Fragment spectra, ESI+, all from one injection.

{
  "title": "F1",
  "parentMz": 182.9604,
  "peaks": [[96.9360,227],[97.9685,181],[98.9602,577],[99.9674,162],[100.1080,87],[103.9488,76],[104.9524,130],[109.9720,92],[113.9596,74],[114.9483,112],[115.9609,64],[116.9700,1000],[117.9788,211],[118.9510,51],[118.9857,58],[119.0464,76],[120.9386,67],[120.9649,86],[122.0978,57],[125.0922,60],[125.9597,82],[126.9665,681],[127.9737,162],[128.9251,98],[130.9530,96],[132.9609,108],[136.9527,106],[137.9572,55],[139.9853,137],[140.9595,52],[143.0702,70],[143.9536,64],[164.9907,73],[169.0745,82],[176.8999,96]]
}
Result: Reads as inorganic or metal-containing ion. Elutes at 0.5 min.

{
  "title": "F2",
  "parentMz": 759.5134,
  "peaks": [[95.0889,53],[121.0851,40,"C5H13O3+"],[131.0713,38],[162.0496,42],[166.9214,42],[175.0408,45,"C10H7O3+"],[176.9924,74,"C3H7NaO5P+"],[177.0426,40],[184.0785,106],[194.1142,45],[195.0023,1000,"C3H9NaO6P+"],[197.0117,62],[248.9313,40],[255.2116,40],[266.8593,42],[302.1065,55],[305.8494,47],[331.1851,42],[369.1685,46],[371.1801,51],[379.1499,44],[404.0945,39],[463.1187,49],[565.5200,72],[566.5172,69],[567.5281,45],[568.5469,46],[569.6519,48],[587.5007,101],[592.8314,46],[612.7229,39],[682.7502,41],[720.7926,48],[732.3499,39],[756.4783,40],[759.5122,145,"C39H77NaO10P+ (precursor)"]]
}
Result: Tentative composition C39H77NaO10P+. Elutes at 2.3 min.

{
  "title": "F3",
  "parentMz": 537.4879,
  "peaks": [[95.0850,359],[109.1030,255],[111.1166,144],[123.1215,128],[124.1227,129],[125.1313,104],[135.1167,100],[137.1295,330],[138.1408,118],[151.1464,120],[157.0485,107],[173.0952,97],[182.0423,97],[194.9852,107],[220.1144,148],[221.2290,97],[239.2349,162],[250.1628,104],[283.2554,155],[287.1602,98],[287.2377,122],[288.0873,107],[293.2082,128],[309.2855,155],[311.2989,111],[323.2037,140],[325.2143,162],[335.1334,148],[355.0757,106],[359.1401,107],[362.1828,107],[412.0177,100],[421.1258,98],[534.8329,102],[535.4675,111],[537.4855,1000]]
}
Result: Tentative composition C34H65O4+. Elutes at 2.5 min.

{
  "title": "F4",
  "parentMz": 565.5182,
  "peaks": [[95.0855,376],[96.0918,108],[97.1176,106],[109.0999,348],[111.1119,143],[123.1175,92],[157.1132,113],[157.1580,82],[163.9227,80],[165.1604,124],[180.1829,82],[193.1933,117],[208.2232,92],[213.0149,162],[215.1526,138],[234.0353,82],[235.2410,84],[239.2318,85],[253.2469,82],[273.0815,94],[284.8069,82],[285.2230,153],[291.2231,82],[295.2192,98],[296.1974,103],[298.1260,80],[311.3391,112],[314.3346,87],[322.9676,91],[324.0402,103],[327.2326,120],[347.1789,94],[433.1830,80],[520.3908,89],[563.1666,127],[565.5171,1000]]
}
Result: Tentative composition C36H69O4+. Elutes at 3.0 min.

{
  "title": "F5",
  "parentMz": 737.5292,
  "peaks": [[95.0848,107,"C7H11+"],[97.1003,35],[109.0992,118],[123.1165,107,"C9H15+"],[124.1181,35],[137.1318,89,"C10H17+"],[179.1810,41,"C13H23+"],[197.0053,36],[214.1332,38],[215.1394,39],[219.9048,38],[235.2419,69,"C17H31+"],[239.2026,37],[254.2474,38],[299.2572,66,"C18H35O3+"],[303.2272,42],[313.2757,65,"C19H37O3+"],[327.2505,41,"C19H35O4+"],[327.2887,149,"C20H39O3+"],[358.8835,38],[389.2426,36],[399.3021,45],[409.2861,42],[458.3362,35],[467.3113,89,"C23H48O7P+"],[525.8554,40],[551.4993,92],[552.5054,50],[553.3692,40],[565.5182,1000,"C36H69O4+ (C3H9O6P lost)"],[566.5223,419],[567.5223,179],[584.8970,36],[603.9134,38],[613.8951,37],[735.5251,38]]
}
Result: Likely formula C39H77O10P ([M+H]+, ion C39H78O10P+). Class: Glycerophospholipids. Elutes at 3.0 min.

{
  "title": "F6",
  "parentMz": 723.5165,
  "peaks": [[95.0849,39],[97.1018,41,"C7H13+"],[109.1006,90,"C8H13+"],[111.1178,52,"C8H15+"],[123.1155,109,"C9H15+"],[123.1434,30],[125.1317,59,"C9H17+"],[137.1304,81],[149.1416,31],[151.1454,50],[159.0977,35],[165.1602,48],[193.1932,31],[225.2235,34],[250.0902,33],[252.2450,38],[265.0507,30],[271.2712,33],[299.2594,63,"C18H35O3+"],[300.2565,46],[311.2899,35],[313.2733,59,"C19H37O3+"],[327.2866,88,"C20H39O3+"],[328.2891,44],[395.2451,41,"C22H35O6+"],[537.4884,175,"C34H65O4+ (C4H11O6P lost)"],[538.4886,51],[551.5019,1000],[551.5743,44],[551.6102,56],[552.5060,520],[553.5107,113],[554.5214,40],[557.3839,32],[563.5038,43,"C36H67O4+ (C2H9O6P lost)"],[579.5251,35]]
}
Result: Likely formula C38H75O10P ([M+H]+, ion C38H76O10P+). Class: Glycerophospholipids. Elutes at 3.1 min.

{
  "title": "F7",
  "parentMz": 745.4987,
  "peaks": [[110.1179,84],[120.0833,69],[138.1465,87],[176.9926,92,"C3H7NaO5P+"],[185.1233,89],[195.0016,1000],[196.0175,77],[197.0054,72],[227.2042,83],[247.0566,98],[281.1454,89],[283.0786,77],[293.9672,92],[299.2529,73],[300.1855,113],[318.9755,69],[327.2327,70],[339.0674,129],[343.1941,77],[369.1194,84],[373.2132,80],[377.9129,96],[381.8220,69],[396.0840,101],[401.1873,81],[401.2391,69],[401.9004,86],[430.1353,69],[463.1793,75],[475.2397,73,"C21H41NaO8P+"],[496.8168,92],[550.3156,83],[551.5078,196],[552.5053,135],[610.1876,72],[664.0272,72]]
}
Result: Tentative composition C38H75NaO10P+. Elutes at 6.3 min.

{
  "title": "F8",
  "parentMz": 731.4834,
  "peaks": [[116.0639,55],[125.1324,48,"C9H17+"],[170.9729,71],[176.9942,82],[181.9538,68],[184.0728,57],[195.0025,1000,"C3H9NaO6P+"],[195.1029,55,"C11H15O3+"],[196.0112,93],[207.1234,61,"C9H19O5+"],[224.1198,56],[269.9668,57],[284.8206,70],[285.2031,56],[292.1910,68],[322.7928,61],[327.2307,55],[328.1613,57],[334.1697,48],[340.2400,84],[342.2081,67],[344.2188,85],[353.2053,81],[379.1237,56],[390.1523,53],[404.7670,53],[475.2487,54],[507.3196,52],[537.4928,101,"C34H65O4+ (C3H8NaO6P lost)"],[538.4926,146],[538.5585,49],[553.0146,53],[589.5235,108,"C36H70NaO4+ (CH3O6P lost)"],[635.2918,72],[635.8380,60],[731.4830,292,"C37H73NaO10P+ (precursor)"]]
}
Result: Likely formula C37H73O10P ([M+Na]+, ion C37H73NaO10P+). Class: Glycerophospholipids. Elutes at 6.4 min.

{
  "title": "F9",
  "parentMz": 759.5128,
  "peaks": [[109.1001,58],[123.1213,54],[125.1328,69,"C9H17+"],[133.0896,72],[135.0773,65,"C7H12NaO+"],[137.1319,62],[161.0921,69,"C9H14NaO+"],[176.9913,85,"C3H7NaO5P+"],[184.0730,101],[195.0015,1000],[196.0070,179],[197.0060,82],[221.2244,74],[239.1780,54],[250.1719,59],[351.9581,75],[366.1386,58],[378.3112,56],[382.2996,56],[382.7661,63],[414.2757,75],[429.1460,62],[429.2312,60],[444.1445,62],[503.2667,90],[505.3507,55],[524.4698,62],[551.4863,59],[565.5165,151],[566.5233,105],[587.5042,139],[605.5148,82],[632.4132,54],[633.3233,82],[657.1652,61],[759.5106,211,"C39H77NaO10P+ (precursor)"]]
}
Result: Tentative composition C39H77NaO10P+. Elutes at 7.0 min.

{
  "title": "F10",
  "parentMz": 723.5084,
  "peaks": [[95.0907,76],[97.0977,45],[108.0828,80],[109.1025,89,"C8H13+"],[111.1168,50,"C8H15+"],[112.1144,50],[123.1182,100,"C9H15+"],[137.1326,90,"C10H17+"],[150.9699,45],[152.1494,48],[157.9160,42],[171.0893,56],[197.1834,50],[207.2056,45],[225.2277,53],[235.2373,53],[255.9675,46],[262.8443,50],[266.9790,54],[269.0716,47],[298.1492,56],[300.2580,74],[323.2417,59,"C16H35O6+"],[327.2863,203,"C20H39O3+"],[328.2824,53],[346.7964,48],[357.2125,44],[386.7736,43],[436.8633,53],[454.2672,46],[465.0535,48],[537.4845,67],[551.5005,1000],[552.5028,301],[553.5023,53],[574.5861,45]]
}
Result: Tentative composition C38H76O10P+. Elutes at 11.5 min.

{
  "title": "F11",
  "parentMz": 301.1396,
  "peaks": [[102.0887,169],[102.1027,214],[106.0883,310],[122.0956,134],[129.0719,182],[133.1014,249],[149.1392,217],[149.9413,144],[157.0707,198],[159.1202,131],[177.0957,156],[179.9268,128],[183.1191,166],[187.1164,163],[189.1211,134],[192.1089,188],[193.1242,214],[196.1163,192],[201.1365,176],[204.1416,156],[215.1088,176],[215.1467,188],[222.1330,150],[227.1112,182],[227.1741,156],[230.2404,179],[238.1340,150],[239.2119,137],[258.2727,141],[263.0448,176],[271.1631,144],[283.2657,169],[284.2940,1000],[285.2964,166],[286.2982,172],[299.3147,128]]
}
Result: By mass alone: 149.1392 C5H17N4O+, 102.1027 C4H12N3+. Elutes at 14.1 min.

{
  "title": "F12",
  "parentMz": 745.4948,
  "peaks": [[95.0851,108],[125.1278,96],[127.0698,102],[137.1296,116],[177.0499,164],[179.0001,118],[184.8853,97],[195.0021,1000,"C3H9NaO6P+"],[196.0075,108],[197.0082,89],[198.8623,88],[217.0812,92],[245.1294,89],[246.0421,91],[248.1481,89],[250.0399,99],[259.9782,81],[277.1268,96],[312.0830,92],[327.2863,86,"C20H39O3+"],[331.1926,92,"C20H27O4+"],[341.1751,126],[357.7848,86],[388.0344,83],[437.2137,107],[491.1482,99],[498.0490,91],[511.0059,131],[551.5045,162],[573.4891,226],[578.2529,81],[603.5519,89,"C36H75O6+ (C2NaO4P lost)"],[700.8720,92],[707.8886,94],[733.4538,105],[745.4956,309,"C38H75NaO10P+ (precursor)"]]
}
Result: Tentative composition C38H75NaO10P+. Elutes at 14.2 min.

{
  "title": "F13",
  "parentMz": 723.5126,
  "peaks": [[95.0870,83,"C7H11+"],[109.1003,58,"C8H13+"],[111.1172,47,"C8H15+"],[123.1160,92,"C9H15+"],[125.1322,30],[134.0235,25],[137.1307,77,"C10H17+"],[139.1486,33],[151.1468,34],[153.1665,33],[171.1754,29],[179.1809,49,"C13H23+"],[207.2125,43,"C15H27+"],[208.2202,31],[223.0820,25],[225.2277,51],[243.2283,28],[255.1260,28],[299.2541,126],[302.8153,25],[327.2893,63,"C20H39O3+"],[345.1962,27],[354.0757,37],[357.1457,30],[362.1103,28],[365.0553,27],[492.0250,26],[550.1705,27],[550.5109,51],[551.5013,1000],[552.5024,349],[552.5722,27],[553.5066,100],[554.5046,27],[575.4215,26],[681.0065,30]]
}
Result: Likely formula C38H75O10P ([M+H]+, ion C38H76O10P+). Class: Glycerophospholipids. Elutes at 14.4 min.

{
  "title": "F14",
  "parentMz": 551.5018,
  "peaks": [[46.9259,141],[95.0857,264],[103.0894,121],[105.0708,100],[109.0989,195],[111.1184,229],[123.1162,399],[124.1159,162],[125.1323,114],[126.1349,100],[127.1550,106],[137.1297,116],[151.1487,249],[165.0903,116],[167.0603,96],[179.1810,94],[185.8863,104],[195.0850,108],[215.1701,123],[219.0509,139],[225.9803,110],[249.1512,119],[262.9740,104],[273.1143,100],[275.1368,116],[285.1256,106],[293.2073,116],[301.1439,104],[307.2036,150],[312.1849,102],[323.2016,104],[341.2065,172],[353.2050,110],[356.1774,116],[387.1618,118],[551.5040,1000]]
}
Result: By mass alone: 125.1323 C9H17+, 111.1184 C8H15+. Elutes at 14.5 min.

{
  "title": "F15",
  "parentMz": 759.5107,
  "peaks": [[69.0594,70],[151.1461,61],[157.1081,61],[184.0732,65],[195.0025,1000,"C3H9NaO6P+"],[196.0049,105],[225.0906,67],[242.8472,70],[253.1740,60],[283.2657,71,"C18H35O2+"],[311.1566,74],[325.2076,61],[344.1852,143],[351.2649,71],[365.1314,67],[366.1439,78],[367.1551,76],[369.2414,80],[370.3051,63],[384.7522,63],[387.2438,64],[419.2509,71,"C19H41NaO6P+"],[445.2303,65,"C20H39NaO7P+"],[448.1248,64],[491.2803,65],[497.2951,70,"C25H47NaO6P+"],[509.4495,61],[554.8900,60],[565.5196,239],[566.5164,143],[567.5164,61],[605.5167,66],[612.4233,74],[659.2461,68],[737.4969,78],[759.5147,153,"C39H77NaO10P+ (precursor)"]]
}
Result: Tentative composition C39H77NaO10P+. Elutes at 15.0 min.

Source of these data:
MS platform: maXis
Run type: blank
Study: Cave Bacteria Metabolic Profiling
Keywords: Cave Bacteria
MassIVE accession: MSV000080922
